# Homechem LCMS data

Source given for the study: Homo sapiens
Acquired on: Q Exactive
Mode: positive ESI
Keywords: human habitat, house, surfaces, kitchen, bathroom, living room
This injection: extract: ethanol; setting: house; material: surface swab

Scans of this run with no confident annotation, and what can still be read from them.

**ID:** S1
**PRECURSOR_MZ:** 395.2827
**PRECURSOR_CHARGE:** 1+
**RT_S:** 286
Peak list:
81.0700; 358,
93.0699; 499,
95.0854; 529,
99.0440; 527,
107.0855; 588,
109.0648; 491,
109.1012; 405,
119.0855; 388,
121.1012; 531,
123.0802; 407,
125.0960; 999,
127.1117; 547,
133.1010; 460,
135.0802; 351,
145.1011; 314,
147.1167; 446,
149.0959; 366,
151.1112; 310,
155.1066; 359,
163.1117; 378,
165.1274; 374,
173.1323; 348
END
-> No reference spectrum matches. Ranked ion formulas (unconfirmed): C20H43O5S+ (100% of fragment height). The first would be C20H42O5S as [M+H]+. Assuming C20H43O5S+: assigned ions: 173.1323 C13H17+, 165.1274 C11H17O+, 163.1117 C11H15O+, 155.1066 C9H15O2+, 151.1112 C10H15O+, 149.0959 C10H13O+, 147.1167 C11H15+, 145.1011 C11H13+, 135.0802 C9H11O+, 133.1010 C10H13+, 127.1117 C8H15O+, 125.0960 C8H13O+, 123.0802 C8H11O+, 121.1012 C9H13+, 119.0855 C9H11+, 109.1012 C8H13+, 109.0648 C7H9O+, 107.0855 C8H11+, 99.0440 C5H7O2+, 95.0854 C7H11+, 93.0699 C7H9+, 81.0700 C6H9+.

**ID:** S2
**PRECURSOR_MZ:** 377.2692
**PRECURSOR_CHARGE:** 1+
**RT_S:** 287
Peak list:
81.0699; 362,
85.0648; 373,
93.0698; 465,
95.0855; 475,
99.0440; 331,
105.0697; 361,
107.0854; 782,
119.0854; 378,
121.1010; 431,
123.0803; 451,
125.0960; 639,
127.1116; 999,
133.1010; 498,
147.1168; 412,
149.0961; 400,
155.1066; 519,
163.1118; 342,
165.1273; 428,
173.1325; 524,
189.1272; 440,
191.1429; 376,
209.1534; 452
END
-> Tentative composition C23H37O4+. A better scan would help confirm this. Confidence 0.78.
Assigned peaks: 209.1534 C13H21O2+ | 191.1429 C13H19O+ | 189.1272 C13H17O+ | 173.1325 C13H17+ | 165.1273 C11H17O+ | 163.1118 C11H15O+ | 155.1066 C9H15O2+ | 149.0961 C10H13O+ | 147.1168 C11H15+ | 133.1010 C10H13+ | 127.1116 C8H15O+ | 125.0960 C8H13O+ | 123.0803 C8H11O+ | 121.1010 C9H13+ | 119.0854 C9H11+ | 107.0854 C8H11+ | 105.0697 C8H9+ | 99.0440 C5H7O2+ | 95.0855 C7H11+ | 93.0698 C7H9+ | 85.0648 C5H9O+ | 81.0699 C6H9+

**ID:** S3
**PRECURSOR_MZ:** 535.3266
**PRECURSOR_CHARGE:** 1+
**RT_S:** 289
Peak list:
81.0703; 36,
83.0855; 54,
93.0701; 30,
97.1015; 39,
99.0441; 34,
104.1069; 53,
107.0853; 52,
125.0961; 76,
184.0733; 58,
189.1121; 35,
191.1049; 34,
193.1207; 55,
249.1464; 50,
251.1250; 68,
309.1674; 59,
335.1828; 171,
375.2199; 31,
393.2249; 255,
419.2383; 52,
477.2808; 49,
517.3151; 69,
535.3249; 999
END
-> Tentative composition C30H47O8+. A better scan would help confirm this.

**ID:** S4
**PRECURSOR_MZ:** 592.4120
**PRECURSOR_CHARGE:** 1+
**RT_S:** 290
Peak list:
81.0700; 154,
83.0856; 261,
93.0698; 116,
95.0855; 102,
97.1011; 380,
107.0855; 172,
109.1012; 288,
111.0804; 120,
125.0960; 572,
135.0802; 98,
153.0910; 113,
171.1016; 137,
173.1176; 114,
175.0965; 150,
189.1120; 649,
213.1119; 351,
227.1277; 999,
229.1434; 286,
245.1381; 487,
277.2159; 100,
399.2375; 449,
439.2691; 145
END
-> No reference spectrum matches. Ranked ion formulas (unconfirmed): C34H59NO5P+ (90% of fragment height). Low-mass fragments fit 173.1176 C9H17O3+, 171.1016 C9H15O3+, 135.0802 C9H11O+, 125.0960 C8H13O+, 111.0804 C7H11O+, 109.1012 C8H13+, 107.0855 C8H11+, 97.1011 C7H13+, 95.0855 C7H11+, 93.0698 C7H9+, 83.0856 C6H11+, 81.0700 C6H9+.

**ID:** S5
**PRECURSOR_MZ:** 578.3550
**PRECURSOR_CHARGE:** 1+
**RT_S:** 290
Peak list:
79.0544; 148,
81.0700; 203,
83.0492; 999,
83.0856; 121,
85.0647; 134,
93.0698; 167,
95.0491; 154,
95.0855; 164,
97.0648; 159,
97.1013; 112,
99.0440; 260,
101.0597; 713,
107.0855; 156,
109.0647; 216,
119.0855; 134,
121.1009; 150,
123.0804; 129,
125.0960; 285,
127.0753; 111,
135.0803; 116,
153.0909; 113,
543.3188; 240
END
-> Tentative composition C28H52NO11+. Confidence 0.64.
Assigned peaks: 153.0909 C9H13O2+ | 135.0803 C9H11O+ | 127.0753 C7H11O2+ | 125.0960 C8H13O+ | 123.0804 C8H11O+ | 121.1009 C9H13+ | 119.0855 C9H11+ | 109.0647 C7H9O+ | 107.0855 C8H11+ | 101.0597 C5H9O2+ | 99.0440 C5H7O2+ | 97.1013 C7H13+ | 97.0648 C6H9O+ | 95.0855 C7H11+ | 95.0491 C6H7O+ | 93.0698 C7H9+ | 85.0647 C5H9O+ | 83.0856 C6H11+ | 83.0492 C5H7O+ | 81.0700 C6H9+ | 79.0544 C6H7+

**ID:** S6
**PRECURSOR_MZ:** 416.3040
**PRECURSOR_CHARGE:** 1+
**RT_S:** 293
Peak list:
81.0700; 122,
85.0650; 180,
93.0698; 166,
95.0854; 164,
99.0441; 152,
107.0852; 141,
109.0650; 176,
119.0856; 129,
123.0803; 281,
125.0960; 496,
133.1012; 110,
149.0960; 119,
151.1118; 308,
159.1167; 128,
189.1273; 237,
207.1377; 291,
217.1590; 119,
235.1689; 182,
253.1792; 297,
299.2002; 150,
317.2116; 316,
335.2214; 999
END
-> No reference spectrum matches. No formula scored well. Low-mass fragments fit 159.1167 C12H15+, 151.1118 C10H15O+, 149.0960 C10H13O+, 133.1012 C10H13+, 125.0960 C8H13O+, 123.0803 C8H11O+, 119.0856 C9H11+, 109.0650 C7H9O+, 107.0852 C8H11+, 99.0441 C5H7O2+, 95.0854 C7H11+, 93.0698 C7H9+, 85.0650 C5H9O+, 81.0700 C6H9+.

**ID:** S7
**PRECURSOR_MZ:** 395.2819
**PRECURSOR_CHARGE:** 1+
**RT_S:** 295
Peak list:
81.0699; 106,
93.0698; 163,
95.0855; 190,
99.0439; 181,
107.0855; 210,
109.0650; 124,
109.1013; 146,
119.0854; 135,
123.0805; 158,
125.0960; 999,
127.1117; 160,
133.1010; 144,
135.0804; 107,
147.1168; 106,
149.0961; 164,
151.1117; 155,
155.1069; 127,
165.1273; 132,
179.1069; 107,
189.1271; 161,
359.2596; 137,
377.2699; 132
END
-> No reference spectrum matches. Ranked ion formulas (unconfirmed): C20H43O5S+ (91% of fragment height); C22H40N2O2P+ (96% of fragment height). Losses from the precursor: 2 H2O to 359.2596. Low-mass fragments fit 165.1273 C11H17O+, 155.1069 C9H15O2+, 151.1117 C10H15O+, 149.0961 C10H13O+, 147.1168 C11H15+, 135.0804 C9H11O+, 133.1010 C10H13+, 127.1117 C8H15O+, 125.0960 C8H13O+, 123.0805 C8H11O+, 119.0854 C9H11+, 109.1013 C8H13+, 109.0650 C7H9O+, 107.0855 C8H11+, 99.0439 C5H7O2+, 95.0855 C7H11+, 93.0698 C7H9+, 81.0699 C6H9+.

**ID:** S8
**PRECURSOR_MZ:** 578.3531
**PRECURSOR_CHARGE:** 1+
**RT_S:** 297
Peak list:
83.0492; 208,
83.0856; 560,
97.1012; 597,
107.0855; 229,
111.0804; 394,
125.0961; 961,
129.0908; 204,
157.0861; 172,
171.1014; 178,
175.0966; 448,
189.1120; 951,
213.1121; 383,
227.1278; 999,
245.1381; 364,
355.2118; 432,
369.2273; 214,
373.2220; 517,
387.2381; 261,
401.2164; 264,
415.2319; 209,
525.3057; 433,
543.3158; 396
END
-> Tentative composition C28H52NO11+.
Assigned peaks: 543.3158 C28H47O10+ (H2O + NH3 lost) | 525.3057 C28H45O9+ (2 H2O + NH3 lost) | 415.2319 C21H35O8+ | 401.2164 C20H33O8+ | 387.2381 C20H35O7+ | 373.2220 C19H33O7+ | 369.2273 C20H33O6+ | 355.2118 C19H31O6+ | 245.1381 C12H21O5+ | 227.1278 C12H19O4+ | 213.1121 C11H17O4+ | 189.1120 C9H17O4+ | 175.0966 C8H15O4+ | 171.1014 C9H15O3+ | 157.0861 C8H13O3+ | 129.0908 C7H13O2+ | 125.0961 C8H13O+ | 111.0804 C7H11O+ | 107.0855 C8H11+ | 97.1012 C7H13+ | 83.0856 C6H11+ | 83.0492 C5H7O+

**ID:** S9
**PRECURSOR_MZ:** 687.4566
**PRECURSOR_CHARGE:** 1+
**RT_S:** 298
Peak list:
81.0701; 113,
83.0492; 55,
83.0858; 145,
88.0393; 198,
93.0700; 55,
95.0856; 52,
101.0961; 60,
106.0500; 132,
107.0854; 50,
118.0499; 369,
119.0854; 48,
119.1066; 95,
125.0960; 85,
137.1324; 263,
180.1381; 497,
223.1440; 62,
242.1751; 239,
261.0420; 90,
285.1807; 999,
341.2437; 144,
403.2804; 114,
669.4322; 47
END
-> Ion C34H63N4O10+, likely [M+H]+ of C34H62N4O10; structure open. Confidence 0.80.
Assigned peaks: 403.2804 C20H39N2O6+ | 341.2437 C18H33N2O4+ | 285.1807 C14H25N2O4+ | 242.1751 C13H24NO3+ | 223.1440 C12H19N2O2+ | 180.1381 C11H18NO+ | 137.1324 C10H17+ | 125.0960 C8H13O+ | 119.1066 C6H15O2+ | 119.0854 C9H11+ | 118.0499 C4H8NO3+ | 107.0854 C8H11+ | 106.0500 C3H8NO3+ | 101.0961 C6H13O+ | 95.0856 C7H11+ | 93.0700 C7H9+ | 88.0393 C3H6NO2+ | 83.0858 C6H11+ | 83.0492 C5H7O+ | 81.0701 C6H9+
Candidates for C34H62N4O10 [M+H]+, with the chance of each: CC1(C)CC(NC(=O)OCCCCCCOC(=O)NC2CC(C)(C)CC(C)(CNC(=O)OCCO)C2)CC(C)(CNC(=O)OCCO)C1 (in silico) (15%) | CC1(C)CC(NC(=O)OCCO)CC(C)(CNC(=O)OCCCCCCOC(=O)NCC2(C)CC(NC(=O)OCCO)CC(C)(C)C2)C1 (in silico) (3%) | other (82%)

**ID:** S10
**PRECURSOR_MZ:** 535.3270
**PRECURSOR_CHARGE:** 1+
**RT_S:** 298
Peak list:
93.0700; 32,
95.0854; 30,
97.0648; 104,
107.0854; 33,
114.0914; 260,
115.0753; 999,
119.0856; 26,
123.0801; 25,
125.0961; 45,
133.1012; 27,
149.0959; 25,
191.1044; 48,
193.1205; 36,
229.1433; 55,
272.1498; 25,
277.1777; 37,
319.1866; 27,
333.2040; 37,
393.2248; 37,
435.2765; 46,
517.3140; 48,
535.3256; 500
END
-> Tentative composition C30H47O8+. A better scan would help confirm this. Confidence 0.76.
Assigned peaks: 535.3256 C30H47O8+ precursor | 517.3140 C30H45O7+ (H2O lost) | 229.1433 C12H21O4+ | 125.0961 C8H13O+ | 115.0753 C6H11O2+ | 97.0648 C6H9O+
Candidates for C30H46O8 [M+H]+, with the chance of each: Cucurbitacin H, CC1(C)C(=O)C(O)CC2C1=CCC1C2(C)C(=O)CC2(C)C(C(C)(O)C(=O)CC(O)C(C)(C)O)C(O)CC12C (10%) | CC(C)(O)C(O)CC(=O)C(C)(O)C1C(O)CC2(C)C3CC=C4C(CC(=O)C(O)C4(C)C)C3(C)C(=O)CC12C (8%) | other (82%)

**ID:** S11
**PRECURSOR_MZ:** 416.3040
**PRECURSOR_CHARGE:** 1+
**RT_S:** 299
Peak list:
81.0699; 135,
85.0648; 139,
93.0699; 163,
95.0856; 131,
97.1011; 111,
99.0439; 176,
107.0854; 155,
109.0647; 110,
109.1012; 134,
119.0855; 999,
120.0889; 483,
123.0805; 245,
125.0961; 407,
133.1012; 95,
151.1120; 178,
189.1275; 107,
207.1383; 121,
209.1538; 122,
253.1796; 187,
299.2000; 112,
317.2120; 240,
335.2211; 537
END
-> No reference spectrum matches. No formula scored well. Low-mass fragments fit 151.1120 C10H15O+, 133.1012 C10H13+, 125.0961 C8H13O+, 123.0805 C8H11O+, 119.0855 C9H11+, 109.1012 C8H13+, 109.0647 C7H9O+, 107.0854 C8H11+, 99.0439 C5H7O2+, 97.1011 C7H13+, 95.0856 C7H11+, 93.0699 C7H9+, 85.0648 C5H9O+, 81.0699 C6H9+.

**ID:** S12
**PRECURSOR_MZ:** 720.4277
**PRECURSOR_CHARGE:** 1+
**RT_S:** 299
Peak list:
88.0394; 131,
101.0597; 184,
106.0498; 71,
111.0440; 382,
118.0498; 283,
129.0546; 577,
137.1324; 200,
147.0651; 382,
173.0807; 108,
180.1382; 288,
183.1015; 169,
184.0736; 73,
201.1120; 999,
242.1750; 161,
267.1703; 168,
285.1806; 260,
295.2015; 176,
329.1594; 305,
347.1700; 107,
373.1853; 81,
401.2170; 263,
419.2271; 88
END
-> Tentative composition C34H62N3O13+. Confidence 0.64.
Assigned peaks: 419.2271 C20H35O9+ | 401.2170 C20H33O8+ | 373.1853 C18H29O8+ | 347.1700 C16H27O8+ | 329.1594 C16H25O7+ | 295.2015 C16H27N2O3+ | 285.1806 C14H25N2O4+ | 267.1703 C14H23N2O3+ | 242.1750 C13H24NO3+ | 201.1120 C10H17O4+ | 183.1015 C10H15O3+ | 180.1382 C11H18NO+ | 173.0807 C8H13O4+ | 147.0651 C6H11O4+ | 137.1324 C10H17+ | 129.0546 C6H9O3+ | 118.0498 C4H8NO3+ | 111.0440 C6H7O2+ | 106.0498 C3H8NO3+ | 101.0597 C5H9O2+ | 88.0394 C3H6NO2+

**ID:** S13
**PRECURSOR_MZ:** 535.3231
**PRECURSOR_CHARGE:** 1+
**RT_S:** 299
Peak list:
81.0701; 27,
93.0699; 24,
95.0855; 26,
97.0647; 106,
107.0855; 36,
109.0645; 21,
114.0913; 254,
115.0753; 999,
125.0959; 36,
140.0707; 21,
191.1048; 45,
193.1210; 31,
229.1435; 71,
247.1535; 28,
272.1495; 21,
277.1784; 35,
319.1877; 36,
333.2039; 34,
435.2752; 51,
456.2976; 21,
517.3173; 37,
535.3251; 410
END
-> Tentative composition C28H48NaO8+. A better scan would help confirm this. Confidence 0.65.
Assigned peaks: 535.3251 C28H48NaO8+ precursor | 435.2752 C25H39O6+ | 229.1435 C12H21O4+ | 191.1048 C10H16NaO2+ | 115.0753 C6H11O2+ | 97.0647 C6H9O+

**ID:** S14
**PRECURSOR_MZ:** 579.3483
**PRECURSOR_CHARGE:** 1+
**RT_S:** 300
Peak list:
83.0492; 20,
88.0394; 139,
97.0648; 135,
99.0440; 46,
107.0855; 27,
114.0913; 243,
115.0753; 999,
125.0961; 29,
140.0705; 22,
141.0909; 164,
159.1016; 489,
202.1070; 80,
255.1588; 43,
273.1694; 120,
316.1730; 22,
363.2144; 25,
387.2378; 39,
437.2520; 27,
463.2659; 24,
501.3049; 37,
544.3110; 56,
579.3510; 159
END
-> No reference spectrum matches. Ranked ion formulas (unconfirmed): C27H51N2O11+ (95% of fragment height). Low-mass fragments fit 159.1016 C8H15O3+, 141.0909 C8H13O2+, 115.0753 C6H11O2+, 114.0913 C6H12NO+, 97.0648 C6H9O+, 88.0394 C3H6NO2+.

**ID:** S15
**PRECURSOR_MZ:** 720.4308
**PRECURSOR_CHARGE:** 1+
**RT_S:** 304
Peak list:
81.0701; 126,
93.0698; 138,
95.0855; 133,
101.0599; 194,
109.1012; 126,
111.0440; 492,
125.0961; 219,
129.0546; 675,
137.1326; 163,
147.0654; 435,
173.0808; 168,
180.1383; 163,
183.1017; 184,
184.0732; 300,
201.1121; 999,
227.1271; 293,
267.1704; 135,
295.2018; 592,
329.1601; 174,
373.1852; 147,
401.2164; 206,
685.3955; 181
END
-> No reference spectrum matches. No formula scored well. Losses from the precursor: H2O + NH3 to 685.3955. Low-mass fragments fit 173.0808 C8H13O4+, 147.0654 C6H11O4+, 137.1326 C10H17+, 129.0546 C6H9O3+, 125.0961 C8H13O+, 111.0440 C6H7O2+, 109.1012 C8H13+, 101.0599 C5H9O2+, 95.0855 C7H11+, 93.0698 C7H9+, 81.0701 C6H9+.

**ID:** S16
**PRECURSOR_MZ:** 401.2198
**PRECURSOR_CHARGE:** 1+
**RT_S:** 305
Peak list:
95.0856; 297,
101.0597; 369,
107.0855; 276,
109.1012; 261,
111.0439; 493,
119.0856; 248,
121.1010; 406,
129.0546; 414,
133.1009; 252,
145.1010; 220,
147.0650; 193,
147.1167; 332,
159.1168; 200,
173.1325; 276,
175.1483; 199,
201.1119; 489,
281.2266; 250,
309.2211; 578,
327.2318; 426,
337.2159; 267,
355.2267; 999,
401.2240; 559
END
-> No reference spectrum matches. No formula scored well. Low-mass fragments fit 173.1325 C13H17+, 159.1168 C12H15+, 147.1167 C11H15+, 145.1010 C11H13+, 133.1009 C10H13+, 129.0546 C6H9O3+, 121.1010 C9H13+, 119.0856 C9H11+, 111.0439 C6H7O2+, 109.1012 C8H13+, 107.0855 C8H11+, 101.0597 C5H9O2+, 95.0856 C7H11+.

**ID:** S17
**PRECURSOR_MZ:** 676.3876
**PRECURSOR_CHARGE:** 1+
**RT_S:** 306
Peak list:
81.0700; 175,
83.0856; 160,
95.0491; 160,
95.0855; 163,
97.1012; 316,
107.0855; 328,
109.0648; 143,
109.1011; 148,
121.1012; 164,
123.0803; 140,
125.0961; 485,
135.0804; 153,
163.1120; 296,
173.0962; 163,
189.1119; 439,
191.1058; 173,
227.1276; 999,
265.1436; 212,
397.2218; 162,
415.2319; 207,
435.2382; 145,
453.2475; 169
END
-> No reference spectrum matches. Ranked ion formulas (unconfirmed): C33H58NO13+ (96% of fragment height); C37H58NO8S+ (100% of fragment height). Low-mass fragments fit 163.1120 C11H15O+, 135.0804 C9H11O+, 125.0961 C8H13O+, 123.0803 C8H11O+, 121.1012 C9H13+, 109.1011 C8H13+, 109.0648 C7H9O+, 107.0855 C8H11+, 97.1012 C7H13+, 95.0855 C7H11+, 95.0491 C6H7O+, 83.0856 C6H11+, 81.0700 C6H9+.

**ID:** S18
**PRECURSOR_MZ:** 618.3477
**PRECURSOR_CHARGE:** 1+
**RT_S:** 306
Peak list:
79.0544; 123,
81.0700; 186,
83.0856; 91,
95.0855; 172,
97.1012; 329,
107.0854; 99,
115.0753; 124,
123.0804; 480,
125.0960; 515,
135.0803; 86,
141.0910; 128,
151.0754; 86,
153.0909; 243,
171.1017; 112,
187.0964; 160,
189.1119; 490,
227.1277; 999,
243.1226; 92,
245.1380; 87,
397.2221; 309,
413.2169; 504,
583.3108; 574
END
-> Tentative composition C30H52NO12+. This ion alone may not settle the call. Confidence 0.61.
Assigned peaks: 583.3108 C30H47O11+ (H2O + NH3 lost) | 413.2169 C21H33O8+ | 397.2221 C21H33O7+ | 245.1380 C12H21O5+ | 243.1226 C12H19O5+ | 227.1277 C12H19O4+ | 189.1119 C9H17O4+ | 187.0964 C9H15O4+ | 171.1017 C9H15O3+ | 153.0909 C9H13O2+ | 151.0754 C9H11O2+ | 141.0910 C8H13O2+ | 135.0803 C9H11O+ | 125.0960 C8H13O+ | 123.0804 C8H11O+ | 115.0753 C6H11O2+ | 107.0854 C8H11+ | 97.1012 C7H13+ | 95.0855 C7H11+ | 83.0856 C6H11+ | 81.0700 C6H9+ | 79.0544 C6H7+

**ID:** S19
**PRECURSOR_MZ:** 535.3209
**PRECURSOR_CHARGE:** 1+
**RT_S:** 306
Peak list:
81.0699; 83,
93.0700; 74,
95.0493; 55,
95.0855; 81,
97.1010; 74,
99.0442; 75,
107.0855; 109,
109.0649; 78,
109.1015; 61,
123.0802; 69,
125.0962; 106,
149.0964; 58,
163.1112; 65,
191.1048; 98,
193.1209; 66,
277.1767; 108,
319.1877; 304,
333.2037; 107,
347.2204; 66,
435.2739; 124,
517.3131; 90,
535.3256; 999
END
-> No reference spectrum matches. No formula scored well. Low-mass fragments fit 149.0964 C10H13O+, 125.0962 C8H13O+, 123.0802 C8H11O+, 109.1015 C8H13+, 109.0649 C7H9O+, 107.0855 C8H11+, 99.0442 C5H7O2+, 97.1010 C7H13+, 95.0855 C7H11+, 95.0493 C6H7O+, 93.0700 C7H9+, 81.0699 C6H9+.

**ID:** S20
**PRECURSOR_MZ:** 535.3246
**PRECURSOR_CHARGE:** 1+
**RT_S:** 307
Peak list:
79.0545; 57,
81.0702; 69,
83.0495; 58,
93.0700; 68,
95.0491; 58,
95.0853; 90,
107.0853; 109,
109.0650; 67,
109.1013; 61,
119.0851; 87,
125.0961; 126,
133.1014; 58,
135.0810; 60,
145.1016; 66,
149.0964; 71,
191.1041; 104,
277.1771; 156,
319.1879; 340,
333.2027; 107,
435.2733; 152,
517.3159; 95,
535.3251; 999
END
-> Tentative composition C28H48NaO8+. A better scan would help confirm this. Confidence 0.79.
Assigned peaks: 535.3251 C28H48NaO8+ precursor | 333.2027 C18H30NaO4+ | 319.1879 C17H28NaO4+ | 277.1771 C15H26NaO3+ | 191.1041 C10H16NaO2+ | 149.0964 C10H13O+ | 145.1016 C11H13+ | 135.0810 C9H11O+ | 133.1014 C10H13+ | 125.0961 C8H13O+ | 119.0851 C9H11+ | 109.1013 C8H13+ | 109.0650 C7H9O+ | 107.0853 C8H11+ | 95.0853 C7H11+ | 95.0491 C6H7O+ | 93.0700 C7H9+ | 83.0495 C5H7O+ | 81.0702 C6H9+ | 79.0545 C6H7+

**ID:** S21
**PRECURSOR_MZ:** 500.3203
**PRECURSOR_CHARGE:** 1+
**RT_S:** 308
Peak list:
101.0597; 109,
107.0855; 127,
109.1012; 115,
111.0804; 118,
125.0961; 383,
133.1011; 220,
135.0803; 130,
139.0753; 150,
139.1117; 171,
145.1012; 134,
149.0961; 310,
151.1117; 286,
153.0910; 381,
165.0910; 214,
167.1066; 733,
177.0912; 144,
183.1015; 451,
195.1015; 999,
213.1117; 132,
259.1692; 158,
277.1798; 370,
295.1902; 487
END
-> Ion C26H46NO8+, likely [M+NH4]+ of C26H42O8; structure open. A better scan would help confirm this. Confidence 0.85.
Assigned peaks: 295.1902 C17H27O4+ | 277.1798 C17H25O3+ | 259.1692 C17H23O2+ | 213.1117 C11H17O4+ | 195.1015 C11H15O3+ | 183.1015 C10H15O3+ | 177.0912 C11H13O2+ | 167.1066 C10H15O2+ | 165.0910 C10H13O2+ | 153.0910 C9H13O2+ | 151.1117 C10H15O+ | 149.0961 C10H13O+ | 145.1012 C11H13+ | 139.1117 C9H15O+ | 139.0753 C8H11O2+ | 135.0803 C9H11O+ | 133.1011 C10H13+ | 125.0961 C8H13O+ | 111.0804 C7H11O+ | 109.1012 C8H13+ | 107.0855 C8H11+ | 101.0597 C5H9O2+

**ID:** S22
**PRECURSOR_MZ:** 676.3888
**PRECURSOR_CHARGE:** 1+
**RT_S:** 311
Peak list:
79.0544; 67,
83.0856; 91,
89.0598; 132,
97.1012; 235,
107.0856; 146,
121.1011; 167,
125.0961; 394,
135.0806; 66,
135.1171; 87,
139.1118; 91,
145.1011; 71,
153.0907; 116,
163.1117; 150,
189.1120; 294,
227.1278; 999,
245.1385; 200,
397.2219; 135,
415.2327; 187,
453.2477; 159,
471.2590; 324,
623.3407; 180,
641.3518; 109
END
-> Tentative composition C33H58NO13+. This ion alone may not settle the call. Confidence 0.53.
Assigned peaks: 641.3518 C33H53O12+ (H2O + NH3 lost) | 623.3407 C33H51O11+ (2 H2O + NH3 lost) | 471.2590 C24H39O9+ | 453.2477 C24H37O8+ | 415.2327 C21H35O8+ | 397.2219 C21H33O7+ | 245.1385 C12H21O5+ | 227.1278 C12H19O4+ | 189.1120 C9H17O4+ | 163.1117 C11H15O+ | 153.0907 C9H13O2+ | 145.1011 C11H13+ | 139.1118 C9H15O+ | 135.1171 C10H15+ | 135.0806 C9H11O+ | 125.0961 C8H13O+ | 121.1011 C9H13+ | 107.0856 C8H11+ | 97.1012 C7H13+ | 89.0598 C4H9O2+ | 83.0856 C6H11+ | 79.0544 C6H7+
